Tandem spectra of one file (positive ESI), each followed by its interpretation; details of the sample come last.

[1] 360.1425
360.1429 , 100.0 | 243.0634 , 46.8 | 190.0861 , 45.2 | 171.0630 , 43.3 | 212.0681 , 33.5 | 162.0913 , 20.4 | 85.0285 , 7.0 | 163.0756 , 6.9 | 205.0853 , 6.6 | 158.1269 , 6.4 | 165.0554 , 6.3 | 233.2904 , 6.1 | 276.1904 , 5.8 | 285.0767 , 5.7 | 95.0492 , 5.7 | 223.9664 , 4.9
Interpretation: Ion formula probably C17H23NNaO6+. Another ion of the same compound would help confirm this. RT = 1.6 min.
Peak formulas, by exact mass: 360.1429 C17H23NNaO6+ (precursor); 243.0634 C12H12NaO4+; 212.0681 C11H11NNaO2+; 205.0853 C12H13O3+; 190.0861 C11H12NO2+; 171.0630 C6H12NaO4+; 165.0554 C9H9O3+; 163.0756 C10H11O2+; 162.0913 C10H12NO+; 95.0492 C6H7O+; 85.0285 C4H5O2+

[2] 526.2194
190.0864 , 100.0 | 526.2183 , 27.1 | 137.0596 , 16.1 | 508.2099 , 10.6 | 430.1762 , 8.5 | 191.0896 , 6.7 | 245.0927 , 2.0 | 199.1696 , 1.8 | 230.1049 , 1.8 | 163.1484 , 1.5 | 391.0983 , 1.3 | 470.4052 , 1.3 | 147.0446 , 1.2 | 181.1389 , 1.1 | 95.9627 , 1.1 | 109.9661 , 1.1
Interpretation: Precursor loses H2O to 508.2099. Tentative formulas, best first: C27H32N3O8+ 0.21. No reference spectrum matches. RT = 1.6 min

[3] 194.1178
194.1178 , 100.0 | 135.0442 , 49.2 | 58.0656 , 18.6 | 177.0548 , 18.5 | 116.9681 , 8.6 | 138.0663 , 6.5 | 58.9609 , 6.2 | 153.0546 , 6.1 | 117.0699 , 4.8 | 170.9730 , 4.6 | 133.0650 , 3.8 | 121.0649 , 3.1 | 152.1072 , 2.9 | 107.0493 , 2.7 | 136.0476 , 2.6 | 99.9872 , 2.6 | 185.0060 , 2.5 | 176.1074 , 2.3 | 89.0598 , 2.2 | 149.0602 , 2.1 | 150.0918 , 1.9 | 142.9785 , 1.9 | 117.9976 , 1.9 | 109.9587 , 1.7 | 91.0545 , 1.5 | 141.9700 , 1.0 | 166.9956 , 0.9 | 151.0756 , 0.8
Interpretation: Likely formula C11H15NO2 ([M+H]+, ion C11H16NO2+). RT = 1.6 min.
Peak formulas, by exact mass: 194.1178 C11H16NO2+ (precursor); 176.1074 C11H14NO+; 152.1072 C9H14NO+; 149.0602 C9H9O2+; 135.0442 C8H7O2+; 133.0650 C9H9O+; 121.0649 C8H9O+; 117.0699 C9H9+; 107.0493 C7H7O+; 58.0656 C3H8N+

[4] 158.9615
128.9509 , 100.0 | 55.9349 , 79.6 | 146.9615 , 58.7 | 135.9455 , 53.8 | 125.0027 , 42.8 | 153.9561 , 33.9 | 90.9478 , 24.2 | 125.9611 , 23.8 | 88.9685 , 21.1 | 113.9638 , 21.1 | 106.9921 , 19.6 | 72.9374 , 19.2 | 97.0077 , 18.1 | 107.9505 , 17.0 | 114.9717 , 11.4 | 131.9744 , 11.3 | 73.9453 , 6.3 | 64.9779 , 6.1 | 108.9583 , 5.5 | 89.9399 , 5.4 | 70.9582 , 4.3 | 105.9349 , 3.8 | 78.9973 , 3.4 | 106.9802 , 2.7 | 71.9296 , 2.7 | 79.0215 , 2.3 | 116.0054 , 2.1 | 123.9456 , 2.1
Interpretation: Reads as inorganic or metal-containing ion. RT = 1.6 min

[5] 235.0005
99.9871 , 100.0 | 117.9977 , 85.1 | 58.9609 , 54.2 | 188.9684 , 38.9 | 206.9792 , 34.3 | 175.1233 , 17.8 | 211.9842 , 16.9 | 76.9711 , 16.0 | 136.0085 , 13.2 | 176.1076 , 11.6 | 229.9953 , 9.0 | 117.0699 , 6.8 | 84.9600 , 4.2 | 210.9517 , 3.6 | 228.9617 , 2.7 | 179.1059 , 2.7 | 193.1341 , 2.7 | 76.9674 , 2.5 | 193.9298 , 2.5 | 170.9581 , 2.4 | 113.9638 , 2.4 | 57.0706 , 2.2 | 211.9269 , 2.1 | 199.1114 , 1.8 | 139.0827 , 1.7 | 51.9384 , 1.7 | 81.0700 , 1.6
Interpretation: Reads as inorganic or metal-containing ion. RT = 1.6 min

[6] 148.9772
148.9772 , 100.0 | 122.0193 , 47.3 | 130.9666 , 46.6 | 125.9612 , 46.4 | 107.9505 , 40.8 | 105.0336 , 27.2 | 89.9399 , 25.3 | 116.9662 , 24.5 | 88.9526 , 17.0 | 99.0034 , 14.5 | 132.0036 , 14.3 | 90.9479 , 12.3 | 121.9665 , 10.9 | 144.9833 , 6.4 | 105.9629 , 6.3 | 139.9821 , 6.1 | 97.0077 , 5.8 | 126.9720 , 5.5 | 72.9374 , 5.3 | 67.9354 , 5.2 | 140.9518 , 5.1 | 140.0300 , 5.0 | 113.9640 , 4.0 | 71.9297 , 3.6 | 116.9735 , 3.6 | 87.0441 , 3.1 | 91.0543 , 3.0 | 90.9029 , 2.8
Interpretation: Reads as inorganic or metal-containing ion. RT = 1.6 min

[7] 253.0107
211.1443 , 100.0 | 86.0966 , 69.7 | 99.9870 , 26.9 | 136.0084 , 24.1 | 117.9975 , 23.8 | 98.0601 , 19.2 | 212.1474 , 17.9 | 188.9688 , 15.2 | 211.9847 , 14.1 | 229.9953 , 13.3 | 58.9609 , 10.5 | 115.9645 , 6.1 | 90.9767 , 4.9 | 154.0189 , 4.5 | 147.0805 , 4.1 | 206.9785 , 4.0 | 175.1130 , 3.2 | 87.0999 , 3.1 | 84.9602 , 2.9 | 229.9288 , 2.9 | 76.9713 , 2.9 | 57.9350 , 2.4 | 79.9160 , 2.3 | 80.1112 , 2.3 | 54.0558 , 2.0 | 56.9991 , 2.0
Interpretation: Small ions: 98.0601 C5H8NO+. No confident formula. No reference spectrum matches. RT = 1.6 min

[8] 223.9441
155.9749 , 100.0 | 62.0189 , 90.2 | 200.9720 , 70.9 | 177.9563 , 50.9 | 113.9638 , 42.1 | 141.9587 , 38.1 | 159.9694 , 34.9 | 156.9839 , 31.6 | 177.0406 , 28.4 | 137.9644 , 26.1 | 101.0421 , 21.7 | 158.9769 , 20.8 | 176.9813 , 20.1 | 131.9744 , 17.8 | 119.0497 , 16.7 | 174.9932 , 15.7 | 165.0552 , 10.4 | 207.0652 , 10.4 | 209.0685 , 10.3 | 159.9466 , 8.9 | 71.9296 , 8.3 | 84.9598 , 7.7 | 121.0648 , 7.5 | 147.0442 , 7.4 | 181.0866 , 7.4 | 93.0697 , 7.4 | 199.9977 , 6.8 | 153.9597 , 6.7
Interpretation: Reads as inorganic or metal-containing ion. RT = 1.7 min

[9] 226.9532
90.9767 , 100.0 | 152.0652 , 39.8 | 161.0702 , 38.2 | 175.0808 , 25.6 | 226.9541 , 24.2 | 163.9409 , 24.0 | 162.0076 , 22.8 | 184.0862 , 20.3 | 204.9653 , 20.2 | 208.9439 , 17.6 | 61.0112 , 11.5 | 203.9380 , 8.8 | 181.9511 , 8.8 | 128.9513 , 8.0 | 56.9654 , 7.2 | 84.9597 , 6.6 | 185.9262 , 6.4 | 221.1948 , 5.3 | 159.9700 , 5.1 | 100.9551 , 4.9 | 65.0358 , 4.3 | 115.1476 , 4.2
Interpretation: Reads as inorganic or metal-containing ion. A better scan would help confirm this. RT = 1.7 min

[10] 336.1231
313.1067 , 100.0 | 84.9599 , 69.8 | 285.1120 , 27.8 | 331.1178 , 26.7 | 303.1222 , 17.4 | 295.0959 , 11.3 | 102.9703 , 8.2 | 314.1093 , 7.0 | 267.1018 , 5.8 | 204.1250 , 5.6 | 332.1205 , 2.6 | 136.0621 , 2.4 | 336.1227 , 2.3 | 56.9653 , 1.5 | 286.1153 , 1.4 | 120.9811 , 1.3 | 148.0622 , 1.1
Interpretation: Probably not a sample metabolite as such: calcium adduct ion, CaC14H22N3O4+. RT = 1.7 min

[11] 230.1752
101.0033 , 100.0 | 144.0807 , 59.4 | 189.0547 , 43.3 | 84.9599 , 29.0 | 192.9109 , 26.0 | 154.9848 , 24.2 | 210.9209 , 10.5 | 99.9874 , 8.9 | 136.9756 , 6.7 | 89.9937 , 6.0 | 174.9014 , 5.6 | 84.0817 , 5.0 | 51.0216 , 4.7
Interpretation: Ion formula probably C12H24NO3+. Much of the strong signal is not assigned to this ion. RT = 1.7 min

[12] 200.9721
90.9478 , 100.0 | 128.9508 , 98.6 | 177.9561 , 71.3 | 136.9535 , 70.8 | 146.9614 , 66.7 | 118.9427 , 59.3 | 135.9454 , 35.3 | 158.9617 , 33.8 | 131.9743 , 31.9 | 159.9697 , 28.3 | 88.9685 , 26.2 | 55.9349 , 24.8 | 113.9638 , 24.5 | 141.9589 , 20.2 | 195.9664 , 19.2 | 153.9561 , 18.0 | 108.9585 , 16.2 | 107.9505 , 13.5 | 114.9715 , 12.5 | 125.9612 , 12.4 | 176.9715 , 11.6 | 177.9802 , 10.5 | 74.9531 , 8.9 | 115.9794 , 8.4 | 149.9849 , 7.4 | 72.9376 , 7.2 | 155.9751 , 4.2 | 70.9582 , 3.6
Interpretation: Reads as inorganic or metal-containing ion. RT = 1.7 min

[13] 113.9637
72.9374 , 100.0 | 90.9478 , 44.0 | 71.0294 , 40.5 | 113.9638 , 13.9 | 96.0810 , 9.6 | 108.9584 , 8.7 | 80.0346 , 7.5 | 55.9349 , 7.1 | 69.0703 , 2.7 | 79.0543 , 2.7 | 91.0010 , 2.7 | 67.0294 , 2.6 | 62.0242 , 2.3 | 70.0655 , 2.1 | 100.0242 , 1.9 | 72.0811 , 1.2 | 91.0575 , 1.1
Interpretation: Probably not a sample metabolite as such: iron adduct ion, FeC2H4NO+. RT = 1.8 min

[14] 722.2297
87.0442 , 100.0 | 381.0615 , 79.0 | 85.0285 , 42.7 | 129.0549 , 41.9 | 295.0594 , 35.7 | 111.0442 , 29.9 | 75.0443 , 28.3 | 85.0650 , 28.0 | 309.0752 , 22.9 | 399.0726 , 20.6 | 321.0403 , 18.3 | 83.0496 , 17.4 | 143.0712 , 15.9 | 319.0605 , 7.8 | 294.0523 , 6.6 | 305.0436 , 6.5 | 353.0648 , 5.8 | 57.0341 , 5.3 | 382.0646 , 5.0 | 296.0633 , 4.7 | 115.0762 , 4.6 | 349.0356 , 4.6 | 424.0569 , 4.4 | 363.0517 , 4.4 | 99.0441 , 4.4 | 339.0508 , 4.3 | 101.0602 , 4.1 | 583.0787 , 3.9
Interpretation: Tentative formulas, best first: C33H40NO17+ 0.88. Top candidate: [M+NH4]+ of C33H36O17. Under C33H40NO17+: assigned ions: 424.0569 C10H18NO17+, 399.0726 C20H15O9+, 381.0615 C20H13O8+, 363.0517 C20H11O7+, 353.0648 C19H13O7+, 339.0508 C18H11O7+, 319.0605 C19H11O5+, 309.0752 C18H13O5+, 295.0594 C17H11O5+, 143.0712 C7H11O3+, 129.0549 C6H9O3+, 115.0762 C6H11O2+, 111.0442 C6H7O2+, 101.0602 C5H9O2+, 99.0441 C5H7O2+, 87.0442 C4H7O2+, 85.0650 C5H9O+, 85.0285 C4H5O2+, 83.0496 C5H7O+, 75.0443 C3H7O2+, 57.0341 C3H5O+. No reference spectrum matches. RT = 1.8 min

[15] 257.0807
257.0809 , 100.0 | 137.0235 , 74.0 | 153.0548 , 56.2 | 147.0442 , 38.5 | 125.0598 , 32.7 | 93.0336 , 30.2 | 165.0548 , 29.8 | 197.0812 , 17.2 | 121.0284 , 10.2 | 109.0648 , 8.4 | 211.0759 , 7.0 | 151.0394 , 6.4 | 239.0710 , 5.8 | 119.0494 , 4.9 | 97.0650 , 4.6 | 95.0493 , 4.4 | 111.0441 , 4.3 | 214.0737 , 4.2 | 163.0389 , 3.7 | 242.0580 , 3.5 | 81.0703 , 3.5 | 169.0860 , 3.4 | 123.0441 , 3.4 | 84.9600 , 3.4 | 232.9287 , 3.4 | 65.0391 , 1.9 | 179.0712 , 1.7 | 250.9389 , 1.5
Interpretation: Tentatively isoliquiritigenin, O=C(C=Cc1ccc(O)cc1)c1ccc(O)cc1O or a related isomer (C15H12O4, [M+H]+). A better scan would help confirm this. RT = 1.9 min.
Peak formulas, by exact mass: 257.0809 C15H13O4+ (precursor); 239.0710 C15H11O3+; 211.0759 C14H11O2+; 165.0548 C9H9O3+; 163.0389 C9H7O3+; 153.0548 C8H9O3+; 151.0394 C8H7O3+; 147.0442 C9H7O2+; 137.0235 C7H5O3+; 125.0598 C7H9O2+; 123.0441 C7H7O2+; 121.0284 C7H5O2+; 119.0494 C8H7O+; 111.0441 C6H7O2+; 109.0648 C7H9O+; 95.0493 C6H7O+; 93.0336 C6H5O+
Structure candidates for C15H12O4 [M+H]+, most likely first: isoliquiritigenin, O=C(C=Cc1ccc(O)cc1)c1ccc(O)cc1O (31%); O=C1C(=C2C=CC(O)=CC2)COc2cc(O)ccc21 (7%); Liquiritigenin, O=C1CC(c2ccc(O)cc2)Oc2cc(O)ccc21 (7%); none of these (55%)

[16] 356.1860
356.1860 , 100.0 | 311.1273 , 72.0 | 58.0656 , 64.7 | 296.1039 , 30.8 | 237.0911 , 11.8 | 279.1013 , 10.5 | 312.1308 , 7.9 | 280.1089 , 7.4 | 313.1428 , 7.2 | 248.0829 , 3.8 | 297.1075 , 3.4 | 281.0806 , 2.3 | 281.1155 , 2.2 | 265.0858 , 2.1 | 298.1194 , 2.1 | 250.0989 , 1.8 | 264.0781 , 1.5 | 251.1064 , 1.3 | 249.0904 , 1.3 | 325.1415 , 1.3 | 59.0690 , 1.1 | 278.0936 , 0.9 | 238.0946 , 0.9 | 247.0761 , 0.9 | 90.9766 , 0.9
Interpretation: Tentatively COc1cc2c(cc1OC)-c1c(O)c(OC)cc3c1C(C2)[N+](C)(C)CC3 or a related isomer (C21H26NO4, [M]+). RT = 1.9 min.
Peak formulas, by exact mass: 356.1860 C21H26NO4+ (precursor); 313.1428 C19H21O4+; 311.1273 C19H19O4+; 296.1039 C18H16O4+•; 280.1089 C18H16O3+•; 279.1013 C18H15O3+; 237.0911 C16H13O2+; 58.0656 C3H8N+
Structure candidates for C21H26NO4 [M]+, most likely first: Xanthoplanine, COc1cc2c(cc1O)CC1c3c(cc(OC)c(OC)c3-2)CC[N+]1(C)C (21%); Menisperine, COc1ccc2c(c1O)-c1c(OC)c(OC)cc3c1C(C2)[N+](C)(C)CC3 (16%); COc1cc2c(cc1OC)-c1c(O)c(OC)cc3c1C(C2)[N+](C)(C)CC3 (6%); N-Methylcorydine, COc1cc2c3c(c1O)-c1c(ccc(OC)c1OC)CC3[N+](C)(C)CC2 (6%); COc1ccc2c(c1O)-c1c(OC)c(OC)cc3c1C(C2)C[N+](C)(C)C3 (3%); none of these (48%)

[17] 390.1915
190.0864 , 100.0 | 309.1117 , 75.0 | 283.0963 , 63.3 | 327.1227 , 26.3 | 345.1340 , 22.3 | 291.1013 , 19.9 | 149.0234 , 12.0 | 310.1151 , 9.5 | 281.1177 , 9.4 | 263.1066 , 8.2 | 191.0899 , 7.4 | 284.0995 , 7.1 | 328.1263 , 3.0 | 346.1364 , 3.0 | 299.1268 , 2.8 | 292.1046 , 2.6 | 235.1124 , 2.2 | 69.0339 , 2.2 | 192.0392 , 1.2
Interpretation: Ion formula probably C21H28NO6+. RT = 1.9 min.
Peak formulas, by exact mass: 345.1340 C19H21O6+; 327.1227 C19H19O5+; 309.1117 C19H17O4+; 291.1013 C19H15O3+; 281.1177 C18H17O3+; 263.1066 C18H15O2+; 190.0864 C11H12NO2+; 149.0234 C8H5O3+

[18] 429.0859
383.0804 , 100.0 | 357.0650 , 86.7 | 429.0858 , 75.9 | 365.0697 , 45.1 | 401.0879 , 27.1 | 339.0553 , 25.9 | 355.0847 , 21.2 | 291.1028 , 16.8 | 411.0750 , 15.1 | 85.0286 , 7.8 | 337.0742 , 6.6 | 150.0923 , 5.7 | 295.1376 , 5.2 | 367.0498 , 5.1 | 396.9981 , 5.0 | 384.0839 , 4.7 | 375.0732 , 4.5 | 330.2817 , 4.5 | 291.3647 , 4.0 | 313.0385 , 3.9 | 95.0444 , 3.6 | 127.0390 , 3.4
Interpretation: Precursor loses H2O to 411.0750, CH2O2 to 383.0804, CH2O2 + H2O to 365.0697, C2H2O3 to 355.0847. Small ions: 85.0286 C4H5O2+. No confident formula. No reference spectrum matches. RT = 1.9 min

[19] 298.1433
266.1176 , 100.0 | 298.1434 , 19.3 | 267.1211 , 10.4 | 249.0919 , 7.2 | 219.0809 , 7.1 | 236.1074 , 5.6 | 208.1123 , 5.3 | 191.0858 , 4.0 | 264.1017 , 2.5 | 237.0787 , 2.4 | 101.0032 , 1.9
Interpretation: Tentatively Erythraline, COC1C=CC2=CCN3CCc4cc5c(cc4C23C1)OCO5 (C18H19NO3, [M+H]+). RT = 2.0 min.
Peak formulas, by exact mass: 298.1434 C18H20NO3+ (precursor); 266.1176 C17H16NO2+; 249.0919 C17H13O2+; 236.1074 C16H14NO+; 219.0809 C16H11O+; 208.1123 C15H14N+; 191.0858 C15H11+
Structure candidates for C18H19NO3 [M+H]+, most likely first: Erythraline, COC1C=CC2=CCN3CCc4cc5c(cc4C23C1)OCO5 (65%); none of these (35%)

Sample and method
MS platform: Q-Exactive plus
Method: MS1 resolution 35K, TOP4
Run type: standard
Dose: concentration level 1
Material: NIH standard mixture
Study: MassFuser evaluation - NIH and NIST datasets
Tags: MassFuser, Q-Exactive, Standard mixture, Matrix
